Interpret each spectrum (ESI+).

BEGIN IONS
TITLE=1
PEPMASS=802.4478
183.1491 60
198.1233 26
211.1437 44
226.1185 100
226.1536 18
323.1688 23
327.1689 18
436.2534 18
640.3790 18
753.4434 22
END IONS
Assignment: Unassigned. Observed at 5.1 min.

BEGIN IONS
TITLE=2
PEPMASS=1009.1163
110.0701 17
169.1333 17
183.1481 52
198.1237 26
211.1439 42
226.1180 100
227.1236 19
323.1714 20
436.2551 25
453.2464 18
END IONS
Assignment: No confident match or formula. Observed at 5.1 min.

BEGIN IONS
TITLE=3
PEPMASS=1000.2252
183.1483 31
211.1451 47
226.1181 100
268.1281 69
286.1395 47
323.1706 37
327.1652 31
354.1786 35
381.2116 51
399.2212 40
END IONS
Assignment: Unassigned. Observed at 5.2 min.

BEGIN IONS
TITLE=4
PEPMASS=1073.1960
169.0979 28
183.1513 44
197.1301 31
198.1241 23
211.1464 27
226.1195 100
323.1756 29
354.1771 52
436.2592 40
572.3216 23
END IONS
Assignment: Unknown. Observed at 5.4 min.

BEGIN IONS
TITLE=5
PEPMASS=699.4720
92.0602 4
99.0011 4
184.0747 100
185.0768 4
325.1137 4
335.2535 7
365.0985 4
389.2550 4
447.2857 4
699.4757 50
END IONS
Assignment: Ion formula probably C37H68N2O8P+. This scan alone may not settle the call. Observed at 9.0 min.

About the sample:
Organism: Homo sapiens
Instrument: maXis
Study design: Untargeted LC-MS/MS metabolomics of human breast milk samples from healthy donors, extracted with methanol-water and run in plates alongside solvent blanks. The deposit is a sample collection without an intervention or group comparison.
This injection: clinical group: healthy; material: breast milk; method: positive ESI, C18 RP-UPLC, maXis Impact, 10 uL injection; extract: methanol-water (4:1)
